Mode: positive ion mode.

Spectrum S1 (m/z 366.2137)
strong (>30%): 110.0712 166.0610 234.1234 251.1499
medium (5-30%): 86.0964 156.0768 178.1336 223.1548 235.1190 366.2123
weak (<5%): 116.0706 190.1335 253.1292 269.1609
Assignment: Tentatively CC(C)CC(N)C(=O)NC(Cc1cnc[nH]1)C(=O)N1CCCC1C(=O)O or a related isomer (C17H27N5O4, [M+H]+). Retention time: 0.5 min.
Peak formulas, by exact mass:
- 86.0964 C5H12N+
- 110.0712 C5H8N3+
- 156.0768 C6H10N3O2+
- 166.0610 C7H8N3O2+
- 178.1336 C10H16N3+
- 190.1335 C11H16N3+
- 223.1548 C11H19N4O+
- 234.1234 C12H16N3O2+
- 235.1190 C11H15N4O2+
- 251.1499 C12H19N4O2+
- 253.1292 C11H17N4O3+
- 366.2123 C17H28N5O4+ precursor
Candidates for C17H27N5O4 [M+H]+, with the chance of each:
- CC(C)CC(N)C(=O)NC(Cc1cnc[nH]1)C(=O)N1CCCC1C(=O)O: 0.39
- CCC(C)C(N)C(=O)NC(Cc1cnc[nH]1)C(=O)N1CCCC1C(=O)O: 0.17
- other: 0.44

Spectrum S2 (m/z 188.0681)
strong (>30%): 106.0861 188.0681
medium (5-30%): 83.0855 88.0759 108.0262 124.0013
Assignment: Low-mass fragments fit 106.0861 C4H12NO2+, 88.0759 C4H10NO+. Formula: undetermined. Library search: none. Retention time: 0.6 min.

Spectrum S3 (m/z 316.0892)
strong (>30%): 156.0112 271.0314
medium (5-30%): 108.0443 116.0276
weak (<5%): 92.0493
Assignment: Mass differences fit C2H7N to 271.0314. Formula: undetermined. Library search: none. Retention time: 2.2 min.

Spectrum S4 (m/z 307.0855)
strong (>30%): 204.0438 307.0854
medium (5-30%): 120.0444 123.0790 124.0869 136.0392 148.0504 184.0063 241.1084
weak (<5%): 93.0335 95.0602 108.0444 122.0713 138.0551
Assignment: Likely Cc1cc(C)nc(NS(=O)(=O)c2ccc(NC=O)cc2)n1 (C13H14N4O3S, [M+H]+). Likely class: Benzene and substituted derivatives. Retention time: 2.0 min.
Peak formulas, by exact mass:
- 93.0335 C6H5O+
- 95.0602 C5H7N2+
- 108.0444 C6H6NO+
- 120.0444 C7H6NO+ from *c1ccc(NC=O)cc1
- 122.0713 C6H8N3+ from *Nc1nc(C)cc(C)n1
- 123.0790 C6H9N3+•
- 124.0869 C6H10N3+ from *Nc1nc(C)cc(C)n1
- 136.0392 C7H6NO2+
- 138.0551 C7H8NO2+
- 148.0504 C7H6N3O+
- 184.0063 C7H6NO3S+ from *S(=O)(=O)c1ccc(NC=O)cc1
- 204.0438 C6H10N3O3S+
- 241.1084 C13H13N4O+
- 307.0854 C13H15N4O3S+ precursor
Candidates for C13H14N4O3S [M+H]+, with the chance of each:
- Cc1cc(C)nc(NS(=O)(=O)c2ccc(NC=O)cc2)n1: 0.73
- other: 0.27

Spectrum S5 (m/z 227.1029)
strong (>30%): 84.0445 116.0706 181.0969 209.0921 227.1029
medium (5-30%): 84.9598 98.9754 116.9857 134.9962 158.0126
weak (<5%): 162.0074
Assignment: Tentatively PyroGlu-Pro, O=C1CCC(C(=O)N2CCCC2C(=O)O)N1 or a related isomer (C10H14N2O4, [M+H]+). Likely class: Carboxylic acids and derivatives. Retention time: 0.6 min.
Peak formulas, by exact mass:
- 84.0445 C4H6NO+
- 116.0706 C5H10NO2+
- 181.0969 C9H13N2O2+
- 209.0921 C10H13N2O3+
- 227.1029 C10H15N2O4+ precursor
Candidates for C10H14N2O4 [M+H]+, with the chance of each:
- PyroGlu-Pro, O=C1CCC(C(=O)N2CCCC2C(=O)O)N1: 0.53
- CC1=NC(C(=O)N2CCCC2C(=O)O)CO1: 0.05
- Cyclo(Pro-Glu), O=C(O)CCC1NC(=O)C2CCCN2C1=O: 0.03
- other: 0.39

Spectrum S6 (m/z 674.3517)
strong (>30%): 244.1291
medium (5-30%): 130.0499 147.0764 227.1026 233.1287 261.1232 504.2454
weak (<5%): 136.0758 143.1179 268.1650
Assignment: Tentatively CC(N)C(=O)NC(C(=O)N1CCCC1C(=O)NC(Cc1ccc(O)cc1)C(=O)N1CCCC1C(=O)NC(CCC(N)=O)C(=O)O)C(C)C or a related isomer (C32H47N7O9, [M+H]+). Retention time: 1.9 min.
Peak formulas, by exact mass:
- 130.0499 C5H8NO3+
- 147.0764 C5H11N2O3+
- 233.1287 C13H17N2O2+
- 261.1232 C14H17N2O3+
- 504.2454 C24H34N5O7+
Candidates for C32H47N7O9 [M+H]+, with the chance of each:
- CC(N)C(=O)NC(C(=O)N1CCCC1C(=O)NC(Cc1ccc(O)cc1)C(=O)N1CCCC1C(=O)NC(CCC(N)=O)C(=O)O)C(C)C: 0.52
- other: 0.48

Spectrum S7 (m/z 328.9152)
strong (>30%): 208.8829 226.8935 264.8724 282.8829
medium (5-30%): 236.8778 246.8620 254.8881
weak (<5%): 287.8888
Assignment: Reads as inorganic or metal-containing ion. Retention time: 0.5 min.

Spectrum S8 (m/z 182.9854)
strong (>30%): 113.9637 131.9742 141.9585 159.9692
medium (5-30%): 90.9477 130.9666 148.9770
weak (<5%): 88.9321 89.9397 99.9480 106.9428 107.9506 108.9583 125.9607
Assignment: Reads as inorganic or metal-containing ion. Retention time: 1.9 min.

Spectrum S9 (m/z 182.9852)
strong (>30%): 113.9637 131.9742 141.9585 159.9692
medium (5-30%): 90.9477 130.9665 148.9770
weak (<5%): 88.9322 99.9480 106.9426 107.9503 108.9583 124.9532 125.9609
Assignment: Reads as inorganic or metal-containing ion. Retention time: 1.1 min.

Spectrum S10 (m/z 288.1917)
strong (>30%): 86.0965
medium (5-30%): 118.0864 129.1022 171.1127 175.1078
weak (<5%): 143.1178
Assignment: Tentatively Ile-Gly-Val, CCC(C)C(N)C(=O)NCC(=O)NC(C(=O)O)C(C)C or a related isomer (C13H25N3O4, [M+H]+). Likely class: Polypeptides. Retention time: 1.8 min.
Peak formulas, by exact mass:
- 86.0965 C5H12N+
- 118.0864 C5H12NO2+
- 129.1022 C6H13N2O+
- 171.1127 C8H15N2O2+
- 175.1078 C7H15N2O3+
Candidates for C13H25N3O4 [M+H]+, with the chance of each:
- Ile-Gly-Val, CCC(C)C(N)C(=O)NCC(=O)NC(C(=O)O)C(C)C: 0.57
- Leu-Gly-Val, CC(C)CC(N)C(=O)NCC(=O)NC(C(=O)O)C(C)C: 0.06
- other: 0.37

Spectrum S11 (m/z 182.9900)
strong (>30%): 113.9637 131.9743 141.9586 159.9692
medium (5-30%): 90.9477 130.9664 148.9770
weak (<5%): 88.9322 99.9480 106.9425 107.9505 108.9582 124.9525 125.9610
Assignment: Reads as inorganic or metal-containing ion. Retention time: 2.1 min.

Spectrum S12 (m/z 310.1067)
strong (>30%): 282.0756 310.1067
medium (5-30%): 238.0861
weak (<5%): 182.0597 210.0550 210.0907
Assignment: Tentative composition C18H16NO4+. Retention time: 2.2 min.
Peak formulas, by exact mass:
- 210.0550 C13H8NO2+
- 210.0907 C14H12NO+
- 238.0861 C15H12NO2+
- 282.0756 C16H12NO4+
- 310.1067 C18H16NO4+ precursor

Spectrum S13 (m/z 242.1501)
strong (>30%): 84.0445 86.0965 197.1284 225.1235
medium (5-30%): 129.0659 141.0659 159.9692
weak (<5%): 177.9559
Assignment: Tentatively CC(C)CC1NC(=O)C(CCC(N)=O)NC1=O or a related isomer (C11H19N3O3, [M+H]+). Likely class: Carboxylic acids and derivatives. Retention time: 1.2 min.
Peak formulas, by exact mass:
- 84.0445 C4H6NO+
- 86.0965 C5H12N+
- 129.0659 C5H9N2O2+
- 141.0659 C6H9N2O2+
- 197.1284 C10H17N2O2+
- 225.1235 C11H17N2O3+
Candidates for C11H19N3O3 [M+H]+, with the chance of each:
- CC(C)CC1NC(=O)C(CCC(N)=O)NC1=O: 0.64
- 3-(5-butan-2-yl-3,6-dioxopiperazin-2-yl)propanamide, CCC(C)C1NC(=O)C(CCC(N)=O)NC1=O (in silico): 0.03
- other: 0.33

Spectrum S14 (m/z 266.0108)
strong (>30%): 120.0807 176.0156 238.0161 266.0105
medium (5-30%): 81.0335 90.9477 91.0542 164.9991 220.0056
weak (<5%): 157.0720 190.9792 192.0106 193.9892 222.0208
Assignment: Reads as iron adduct ion (FeC10H12NO4+). Retention time: 0.5 min.

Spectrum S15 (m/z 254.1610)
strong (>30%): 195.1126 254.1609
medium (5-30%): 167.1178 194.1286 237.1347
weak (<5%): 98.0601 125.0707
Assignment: Tentatively Verpacamide A, NC(N)=NCCCC1NC(=O)C2CCCN2C1=O or a related isomer (C11H19N5O2, [M+H]+). Likely class: Carboxylic acids and derivatives. Retention time: 0.5 min.
Peak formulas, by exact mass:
- 167.1178 C9H15N2O+
- 194.1286 C10H16N3O+
- 195.1126 C10H15N2O2+
- 237.1347 C11H17N4O2+
- 254.1609 C11H20N5O2+ precursor
Candidates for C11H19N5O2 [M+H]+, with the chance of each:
- Verpacamide A, NC(N)=NCCCC1NC(=O)C2CCCN2C1=O: 0.60
- other: 0.40

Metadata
Mass spectrometer: Q Exactive
Run type: pooled QC
Study: Fractions Pseudomonas
Keywords: Bioactivity guided fractionation
MassIVE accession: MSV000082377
